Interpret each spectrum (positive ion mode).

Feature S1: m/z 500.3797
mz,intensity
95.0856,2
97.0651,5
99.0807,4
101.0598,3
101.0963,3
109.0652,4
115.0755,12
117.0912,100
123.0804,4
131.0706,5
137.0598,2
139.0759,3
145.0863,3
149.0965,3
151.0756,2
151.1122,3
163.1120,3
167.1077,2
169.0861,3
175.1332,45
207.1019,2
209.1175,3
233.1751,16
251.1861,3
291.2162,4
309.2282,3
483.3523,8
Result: [M+NH4]+ of C24H50O9, probably PPG (8), CC(O)COC(C)COC(C)COC(C)COC(C)COC(C)COC(C)COC(C)CO. Estimated probability 0.74. Observed at 455 s.
Annotated peaks: 483.3523 C24H51O9+; 233.1751 C12H25O4+; 175.1332 C9H19O3+; 131.0706 C6H11O3+; 117.0912 C6H13O2+; 115.0755 C6H11O2+; 99.0807 C6H11O+; 97.0651 C6H9O+
Candidates for C24H50O9 [M+NH4]+, with the chance of each: PPG (8), CC(O)COC(C)COC(C)COC(C)COC(C)COC(C)COC(C)COC(C)CO, p=0.74; OCCCOCCCOCCCOCCCOCCCOCCCOCCCOCCCO, p=0.05; CC(O)COC(C)COC(C)COC(C)COCC(C)OCC(C)OCC(C)OCC(C)O, p=0.04; not listed, p=0.17

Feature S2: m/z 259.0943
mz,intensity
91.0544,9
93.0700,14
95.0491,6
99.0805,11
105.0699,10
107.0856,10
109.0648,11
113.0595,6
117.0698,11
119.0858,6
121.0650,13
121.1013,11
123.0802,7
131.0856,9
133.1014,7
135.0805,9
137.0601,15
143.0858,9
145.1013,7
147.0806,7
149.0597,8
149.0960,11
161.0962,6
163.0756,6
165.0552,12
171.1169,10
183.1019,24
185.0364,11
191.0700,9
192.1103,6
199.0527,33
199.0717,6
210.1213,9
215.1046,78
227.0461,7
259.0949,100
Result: Tentative composition C13H16NaO4+. Estimated probability 0.56. Observed at 459 s.
Annotated peaks: 259.0949 C13H16NaO4+ precursor; 215.1046 C12H16NaO2+; 191.0700 C11H11O3+; 183.1019 C10H15O3+; 165.0552 C9H9O3+; 163.0756 C10H11O2+; 161.0962 C11H13O+; 149.0960 C10H13O+; 149.0597 C9H9O2+; 147.0806 C10H11O+; 145.1013 C11H13+; 143.0858 C11H11+; 137.0601 C8H9O2+; 135.0805 C9H11O+; 121.0650 C8H9O+; 119.0858 C9H11+; 117.0698 C9H9+; 113.0595 C6H9O2+; 109.0648 C7H9O+; 107.0856 C8H11+; 105.0699 C8H9+; 99.0805 C6H11O+; 95.0491 C6H7O+; 93.0700 C7H9+; 91.0544 C7H7+

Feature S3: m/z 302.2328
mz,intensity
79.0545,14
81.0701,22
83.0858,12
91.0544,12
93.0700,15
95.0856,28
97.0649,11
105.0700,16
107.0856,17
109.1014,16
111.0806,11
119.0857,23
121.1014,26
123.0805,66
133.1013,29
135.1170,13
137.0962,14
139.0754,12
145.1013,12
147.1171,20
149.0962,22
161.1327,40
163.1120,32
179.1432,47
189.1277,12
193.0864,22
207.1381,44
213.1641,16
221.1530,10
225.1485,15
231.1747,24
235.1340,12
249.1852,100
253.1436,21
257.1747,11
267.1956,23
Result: Likely formula C16H28O4 ([M+NH4]+, ion C16H32NO4+). Estimated probability 0.76. Observed at 471 s.
Annotated peaks: 267.1956 C16H27O3+; 257.1747 C14H25O4+; 249.1852 C16H25O2+; 231.1747 C16H23O+; 225.1485 C13H21O3+; 221.1530 C14H21O2+; 213.1641 C16H21+; 207.1381 C13H19O2+; 189.1277 C13H17O+; 163.1120 C11H15O+; 161.1327 C12H17+; 149.0962 C10H13O+; 147.1171 C11H15+; 145.1013 C11H13+; 139.0754 C8H11O2+; 137.0962 C9H13O+; 135.1170 C10H15+; 119.0857 C9H11+; 111.0806 C7H11O+; 109.1014 C8H13+; 107.0856 C8H11+; 105.0700 C8H9+; 97.0649 C6H9O+; 95.0856 C7H11+; 93.0700 C7H9+; 91.0544 C7H7+; 83.0858 C6H11+; 81.0701 C6H9+; 79.0545 C6H7+

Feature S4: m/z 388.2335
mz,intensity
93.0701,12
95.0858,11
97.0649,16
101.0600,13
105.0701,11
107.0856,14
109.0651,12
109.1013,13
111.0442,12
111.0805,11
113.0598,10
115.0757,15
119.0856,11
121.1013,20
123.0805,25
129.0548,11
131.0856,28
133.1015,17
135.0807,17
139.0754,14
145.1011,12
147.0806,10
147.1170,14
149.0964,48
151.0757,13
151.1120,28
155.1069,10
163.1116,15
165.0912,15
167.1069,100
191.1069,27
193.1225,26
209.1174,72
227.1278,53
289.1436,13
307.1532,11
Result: Likely formula C19H30O7 ([M+NH4]+, ion C19H34NO7+). Estimated probability 0.84. Observed at 475 s.
Annotated peaks: 289.1436 C17H21O4+; 227.1278 C12H19O4+; 209.1174 C12H17O3+; 193.1225 C12H17O2+; 191.1069 C12H15O2+; 167.1069 C10H15O2+; 165.0912 C10H13O2+; 163.1116 C11H15O+; 155.1069 C9H15O2+; 151.1120 C10H15O+; 151.0757 C9H11O2+; 149.0964 C10H13O+; 147.1170 C11H15+; 147.0806 C10H11O+; 145.1011 C11H13+; 139.0754 C8H11O2+; 135.0807 C9H11O+; 129.0548 C6H9O3+; 119.0856 C9H11+; 115.0757 C6H11O2+; 113.0598 C6H9O2+; 111.0805 C7H11O+; 111.0442 C6H7O2+; 109.1013 C8H13+; 109.0651 C7H9O+; 107.0856 C8H11+; 105.0701 C8H9+; 101.0600 C5H9O2+; 97.0649 C6H9O+; 95.0858 C7H11+; 93.0701 C7H9+

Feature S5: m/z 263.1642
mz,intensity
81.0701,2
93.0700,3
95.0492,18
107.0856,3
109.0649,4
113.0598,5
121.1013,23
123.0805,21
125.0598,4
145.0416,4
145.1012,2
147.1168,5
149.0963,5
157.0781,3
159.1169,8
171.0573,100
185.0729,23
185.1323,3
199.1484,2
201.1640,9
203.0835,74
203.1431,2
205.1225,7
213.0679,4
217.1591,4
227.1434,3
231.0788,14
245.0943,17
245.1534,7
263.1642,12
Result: Tentative composition C16H23O3+. Some main peaks are unassigned, so the spectrum may be mixed. Observed at 477 s.

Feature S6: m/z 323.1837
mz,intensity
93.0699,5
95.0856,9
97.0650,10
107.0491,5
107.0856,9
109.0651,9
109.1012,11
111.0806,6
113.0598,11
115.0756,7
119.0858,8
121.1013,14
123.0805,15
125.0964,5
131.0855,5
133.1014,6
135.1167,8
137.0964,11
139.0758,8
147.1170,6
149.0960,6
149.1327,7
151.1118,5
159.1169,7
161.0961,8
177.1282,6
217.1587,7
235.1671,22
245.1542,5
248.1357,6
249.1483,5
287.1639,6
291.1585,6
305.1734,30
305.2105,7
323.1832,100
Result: Tentative composition C16H28NaO5+. Estimated probability 0.73. Observed at 482 s.
Annotated peaks: 323.1832 C16H28NaO5+ precursor; 305.1734 C16H26NaO4+; 249.1483 C15H21O3+; 245.1542 C16H21O2+; 235.1671 C13H24NaO2+; 217.1587 C15H21O+; 177.1282 C12H17O+; 161.0961 C11H13O+; 159.1169 C12H15+; 151.1118 C10H15O+; 149.1327 C11H17+; 149.0960 C10H13O+; 147.1170 C11H15+; 139.0758 C8H11O2+; 137.0964 C9H13O+; 135.1167 C10H15+; 125.0964 C8H13O+; 119.0858 C9H11+; 115.0756 C6H11O2+; 113.0598 C6H9O2+; 111.0806 C7H11O+; 109.1012 C8H13+; 109.0651 C7H9O+; 107.0856 C8H11+; 107.0491 C7H7O+; 97.0650 C6H9O+; 95.0856 C7H11+; 93.0699 C7H9+

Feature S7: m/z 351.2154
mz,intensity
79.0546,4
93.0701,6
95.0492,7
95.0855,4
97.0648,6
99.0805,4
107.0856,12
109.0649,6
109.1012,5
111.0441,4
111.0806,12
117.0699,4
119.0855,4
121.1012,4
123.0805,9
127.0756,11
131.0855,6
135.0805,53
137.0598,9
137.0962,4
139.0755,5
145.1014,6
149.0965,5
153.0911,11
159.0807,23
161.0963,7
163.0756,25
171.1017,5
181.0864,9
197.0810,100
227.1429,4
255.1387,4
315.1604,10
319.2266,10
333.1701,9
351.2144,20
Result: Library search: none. No confident formula. Small ions: 153.0911 C9H13O2+, 149.0965 C10H13O+, 145.1014 C11H13+, 137.0598 C8H9O2+, 135.0805 C9H11O+, 127.0756 C7H11O2+, 111.0806 C7H11O+, 109.0649 C7H9O+, 107.0856 C8H11+, 97.0648 C6H9O+, 95.0492 C6H7O+, 93.0701 C7H9+. Observed at 488 s.

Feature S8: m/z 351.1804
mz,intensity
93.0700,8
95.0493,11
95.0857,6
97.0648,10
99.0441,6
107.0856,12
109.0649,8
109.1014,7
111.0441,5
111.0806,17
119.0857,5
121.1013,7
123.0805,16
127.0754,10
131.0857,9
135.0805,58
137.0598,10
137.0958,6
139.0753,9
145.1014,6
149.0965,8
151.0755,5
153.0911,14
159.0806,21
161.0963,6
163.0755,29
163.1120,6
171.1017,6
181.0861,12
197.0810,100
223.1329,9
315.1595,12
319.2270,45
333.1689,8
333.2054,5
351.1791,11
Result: Likely formula C19H26O6 ([M+H]+, ion C19H27O6+). Estimated probability 0.82. Observed at 491 s.
Annotated peaks: 351.1791 C19H27O6+ precursor; 315.1595 C19H23O4+; 223.1329 C13H19O3+; 197.0810 C10H13O4+; 181.0861 C10H13O3+; 171.1017 C9H15O3+; 163.1120 C11H15O+; 163.0755 C10H11O2+; 161.0963 C11H13O+; 159.0806 C11H11O+; 153.0911 C9H13O2+; 151.0755 C9H11O2+; 149.0965 C10H13O+; 145.1014 C11H13+; 139.0753 C8H11O2+; 137.0958 C9H13O+; 137.0598 C8H9O2+; 135.0805 C9H11O+; 127.0754 C7H11O2+; 119.0857 C9H11+; 111.0806 C7H11O+; 111.0441 C6H7O2+; 109.1014 C8H13+; 109.0649 C7H9O+; 107.0856 C8H11+; 99.0441 C5H7O2+; 97.0648 C6H9O+; 95.0857 C7H11+; 95.0493 C6H7O+; 93.0700 C7H9+

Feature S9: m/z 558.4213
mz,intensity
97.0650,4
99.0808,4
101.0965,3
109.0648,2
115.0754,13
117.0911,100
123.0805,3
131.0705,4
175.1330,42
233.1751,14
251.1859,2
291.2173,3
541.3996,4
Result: Tentatively PPG (9), CC(O)COC(C)COC(C)COC(C)COC(C)COC(C)COC(C)COC(C)COC(C)CO (C27H56O10, [M+NH4]+). Estimated probability 0.66. Observed at 498 s.
Annotated peaks: 233.1751 C12H25O4+; 175.1330 C9H19O3+; 117.0911 C6H13O2+; 115.0754 C6H11O2+; 99.0808 C6H11O+; 97.0650 C6H9O+
Candidates for C27H56O10 [M+NH4]+, with the chance of each: PPG (9), CC(O)COC(C)COC(C)COC(C)COC(C)COC(C)COC(C)COC(C)COC(C)CO, p=0.66; not listed, p=0.34

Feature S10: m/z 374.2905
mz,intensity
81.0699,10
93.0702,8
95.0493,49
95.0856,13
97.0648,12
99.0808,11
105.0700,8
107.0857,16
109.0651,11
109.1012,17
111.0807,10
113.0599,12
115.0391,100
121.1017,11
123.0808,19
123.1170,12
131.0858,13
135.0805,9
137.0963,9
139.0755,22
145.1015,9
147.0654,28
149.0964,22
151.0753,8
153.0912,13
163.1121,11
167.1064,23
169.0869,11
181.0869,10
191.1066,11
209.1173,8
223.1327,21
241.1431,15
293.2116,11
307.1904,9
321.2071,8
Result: Tentative composition C20H40NO5+. Estimated probability 0.52. Observed at 508 s.
Annotated peaks: 293.2116 C18H29O3+; 191.1066 C12H15O2+; 181.0869 C10H13O3+; 169.0869 C9H13O3+; 167.1064 C10H15O2+; 163.1121 C11H15O+; 153.0912 C9H13O2+; 151.0753 C9H11O2+; 149.0964 C10H13O+; 147.0654 C6H11O4+; 145.1015 C11H13+; 139.0755 C8H11O2+; 137.0963 C9H13O+; 135.0805 C9H11O+; 123.1170 C9H15+; 115.0391 C5H7O3+; 113.0599 C6H9O2+; 111.0807 C7H11O+; 109.1012 C8H13+; 109.0651 C7H9O+; 107.0857 C8H11+; 105.0700 C8H9+; 99.0808 C6H11O+; 97.0648 C6H9O+; 95.0856 C7H11+; 95.0493 C6H7O+; 93.0702 C7H9+; 81.0699 C6H9+

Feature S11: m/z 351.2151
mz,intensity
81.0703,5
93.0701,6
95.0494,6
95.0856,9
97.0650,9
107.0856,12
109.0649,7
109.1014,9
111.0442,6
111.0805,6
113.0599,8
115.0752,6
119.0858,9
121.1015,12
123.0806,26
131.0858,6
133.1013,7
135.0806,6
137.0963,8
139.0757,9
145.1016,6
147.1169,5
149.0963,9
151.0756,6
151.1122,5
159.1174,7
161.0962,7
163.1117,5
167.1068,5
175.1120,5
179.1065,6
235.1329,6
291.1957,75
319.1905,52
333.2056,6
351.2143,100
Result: Likely formula C18H32O5 ([M+Na]+, ion C18H32NaO5+). Another ion of the same compound would help confirm this. Estimated probability 0.88. Observed at 516 s.
Annotated peaks: 351.2143 C18H32NaO5+ precursor; 291.1957 C18H27O3+; 179.1065 C11H15O2+; 175.1120 C12H15O+; 167.1068 C10H15O2+; 163.1117 C11H15O+; 161.0962 C11H13O+; 159.1174 C12H15+; 151.1122 C10H15O+; 151.0756 C9H11O2+; 149.0963 C10H13O+; 147.1169 C11H15+; 145.1016 C11H13+; 139.0757 C8H11O2+; 137.0963 C9H13O+; 135.0806 C9H11O+; 119.0858 C9H11+; 115.0752 C6H11O2+; 113.0599 C6H9O2+; 111.0805 C7H11O+; 111.0442 C6H7O2+; 109.1014 C8H13+; 109.0649 C7H9O+; 107.0856 C8H11+; 97.0650 C6H9O+; 95.0856 C7H11+; 95.0494 C6H7O+; 93.0701 C7H9+; 81.0703 C6H9+

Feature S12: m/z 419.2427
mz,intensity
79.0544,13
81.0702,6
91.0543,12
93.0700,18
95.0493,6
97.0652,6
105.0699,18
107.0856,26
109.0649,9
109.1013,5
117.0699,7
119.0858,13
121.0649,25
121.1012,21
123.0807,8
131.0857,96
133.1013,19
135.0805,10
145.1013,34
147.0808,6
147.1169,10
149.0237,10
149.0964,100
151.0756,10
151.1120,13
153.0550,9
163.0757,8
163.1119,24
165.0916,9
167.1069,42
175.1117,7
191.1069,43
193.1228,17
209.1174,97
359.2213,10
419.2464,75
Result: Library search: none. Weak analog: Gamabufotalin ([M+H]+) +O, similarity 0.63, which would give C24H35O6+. Ranked ion formulas (unconfirmed): C24H35O6+, score 0.86. Under C24H35O6+: fragment formulas: 359.2213 C22H31O4+, 209.1174 C12H17O3+, 193.1228 C12H17O2+, 191.1069 C12H15O2+, 175.1117 C12H15O+, 167.1069 C10H15O2+, 165.0916 C10H13O2+, 163.1119 C11H15O+, 163.0757 C10H11O2+, 153.0550 C8H9O3+, 151.1120 C10H15O+, 151.0756 C9H11O2+, 149.0964 C10H13O+, 149.0237 C8H5O3+, 147.1169 C11H15+, 147.0808 C10H11O+, 145.1013 C11H13+, 135.0805 C9H11O+, 121.0649 C8H9O+, 119.0858 C9H11+, 117.0699 C9H9+, 109.1013 C8H13+, 109.0649 C7H9O+, 107.0856 C8H11+, 105.0699 C8H9+, 97.0652 C6H9O+, 95.0493 C6H7O+, 93.0700 C7H9+, 91.0543 C7H7+, 81.0702 C6H9+, 79.0544 C6H7+. Neutral losses: C2H4O2 to 359.2213. Observed at 516 s.

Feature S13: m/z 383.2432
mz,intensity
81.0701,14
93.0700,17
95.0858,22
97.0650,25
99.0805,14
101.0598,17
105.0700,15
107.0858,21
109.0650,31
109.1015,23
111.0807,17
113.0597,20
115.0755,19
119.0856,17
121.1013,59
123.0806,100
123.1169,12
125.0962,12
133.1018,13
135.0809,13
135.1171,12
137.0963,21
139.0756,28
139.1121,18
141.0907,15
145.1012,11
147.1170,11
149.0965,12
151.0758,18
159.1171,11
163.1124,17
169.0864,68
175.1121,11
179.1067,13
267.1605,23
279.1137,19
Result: Likely formula C21H34O6 ([M+H]+, ion C21H35O6+). Estimated probability 0.84. Observed at 520 s.
Annotated peaks: 179.1067 C11H15O2+; 175.1121 C12H15O+; 169.0864 C9H13O3+; 163.1124 C11H15O+; 159.1171 C12H15+; 151.0758 C9H11O2+; 149.0965 C10H13O+; 147.1170 C11H15+; 145.1012 C11H13+; 141.0907 C8H13O2+; 139.1121 C9H15O+; 139.0756 C8H11O2+; 137.0963 C9H13O+; 135.1171 C10H15+; 135.0809 C9H11O+; 125.0962 C8H13O+; 123.1169 C9H15+; 119.0856 C9H11+; 115.0755 C6H11O2+; 113.0597 C6H9O2+; 111.0807 C7H11O+; 109.1015 C8H13+; 109.0650 C7H9O+; 107.0858 C8H11+; 105.0700 C8H9+; 101.0598 C5H9O2+; 99.0805 C6H11O+; 97.0650 C6H9O+; 95.0858 C7H11+; 93.0700 C7H9+; 81.0701 C6H9+

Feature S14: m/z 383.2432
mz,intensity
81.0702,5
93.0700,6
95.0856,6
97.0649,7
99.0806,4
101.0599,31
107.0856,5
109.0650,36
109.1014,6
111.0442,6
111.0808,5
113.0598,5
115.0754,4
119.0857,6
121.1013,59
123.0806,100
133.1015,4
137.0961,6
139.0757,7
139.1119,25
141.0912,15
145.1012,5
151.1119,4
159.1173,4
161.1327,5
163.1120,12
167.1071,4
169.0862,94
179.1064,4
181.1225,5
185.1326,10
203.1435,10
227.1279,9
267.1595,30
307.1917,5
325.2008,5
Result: Likely formula C21H34O6 ([M+H]+, ion C21H35O6+). Estimated probability 0.85. Observed at 527 s.
Annotated peaks: 325.2008 C18H29O5+; 307.1917 C18H27O4+; 267.1595 C15H23O4+; 227.1279 C12H19O4+; 203.1435 C14H19O+; 185.1326 C14H17+; 181.1225 C11H17O2+; 179.1064 C11H15O2+; 169.0862 C9H13O3+; 167.1071 C10H15O2+; 163.1120 C11H15O+; 161.1327 C12H17+; 151.1119 C10H15O+; 145.1012 C11H13+; 141.0912 C8H13O2+; 139.1119 C9H15O+; 139.0757 C8H11O2+; 137.0961 C9H13O+; 119.0857 C9H11+; 113.0598 C6H9O2+; 111.0808 C7H11O+; 111.0442 C6H7O2+; 109.1014 C8H13+; 109.0650 C7H9O+; 107.0856 C8H11+; 101.0599 C5H9O2+; 97.0649 C6H9O+; 95.0856 C7H11+; 93.0700 C7H9+; 81.0702 C6H9+

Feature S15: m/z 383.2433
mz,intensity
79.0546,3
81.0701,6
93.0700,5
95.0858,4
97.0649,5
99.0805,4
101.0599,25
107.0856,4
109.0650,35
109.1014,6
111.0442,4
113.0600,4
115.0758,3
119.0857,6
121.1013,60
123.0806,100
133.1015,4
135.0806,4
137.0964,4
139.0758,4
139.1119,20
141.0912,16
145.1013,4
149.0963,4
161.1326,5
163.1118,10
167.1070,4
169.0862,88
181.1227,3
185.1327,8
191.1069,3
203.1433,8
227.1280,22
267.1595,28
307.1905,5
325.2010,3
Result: Likely formula C21H34O6 ([M+H]+, ion C21H35O6+). Estimated probability 0.85. Observed at 532 s.
Annotated peaks: 307.1905 C18H27O4+; 267.1595 C15H23O4+; 227.1280 C12H19O4+; 203.1433 C14H19O+; 185.1327 C14H17+; 169.0862 C9H13O3+; 163.1118 C11H15O+; 161.1326 C12H17+; 141.0912 C8H13O2+; 139.1119 C9H15O+; 137.0964 C9H13O+; 135.0806 C9H11O+; 119.0857 C9H11+; 113.0600 C6H9O2+; 111.0442 C6H7O2+; 109.1014 C8H13+; 109.0650 C7H9O+; 107.0856 C8H11+; 101.0599 C5H9O2+; 97.0649 C6H9O+; 93.0700 C7H9+; 81.0701 C6H9+

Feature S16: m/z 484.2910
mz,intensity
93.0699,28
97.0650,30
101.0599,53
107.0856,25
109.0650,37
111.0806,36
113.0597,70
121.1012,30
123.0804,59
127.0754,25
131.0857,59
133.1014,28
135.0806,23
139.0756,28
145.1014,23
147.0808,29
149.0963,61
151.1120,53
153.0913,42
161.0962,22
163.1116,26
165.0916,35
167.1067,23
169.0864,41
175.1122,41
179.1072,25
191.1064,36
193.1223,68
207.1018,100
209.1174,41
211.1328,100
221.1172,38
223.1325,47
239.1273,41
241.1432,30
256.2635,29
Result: Tentative composition C25H42NO8+. Estimated probability 0.81. Observed at 533 s.
Annotated peaks: 256.2635 C16H34NO+; 241.1432 C13H21O4+; 239.1273 C13H19O4+; 223.1325 C13H19O3+; 221.1172 C13H17O3+; 211.1328 C12H19O3+; 209.1174 C12H17O3+; 207.1018 C12H15O3+; 193.1223 C12H17O2+; 191.1064 C12H15O2+; 179.1072 C11H15O2+; 175.1122 C12H15O+; 169.0864 C9H13O3+; 167.1067 C10H15O2+; 165.0916 C10H13O2+; 163.1116 C11H15O+; 161.0962 C11H13O+; 153.0913 C9H13O2+; 151.1120 C10H15O+; 149.0963 C10H13O+; 147.0808 C10H11O+; 145.1014 C11H13+; 139.0756 C8H11O2+; 135.0806 C9H11O+; 127.0754 C7H11O2+; 113.0597 C6H9O2+; 111.0806 C7H11O+; 109.0650 C7H9O+; 107.0856 C8H11+; 101.0599 C5H9O2+; 97.0650 C6H9O+; 93.0699 C7H9+

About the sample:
Organism: Pseudo-nitzschia cuspidata
MS platform: Q Exactive
Method: Q Exactive
Treatment: jasmonic acid
Project: 220420 PcuspJA EnvMetabOrbi
Keywords: Ocean
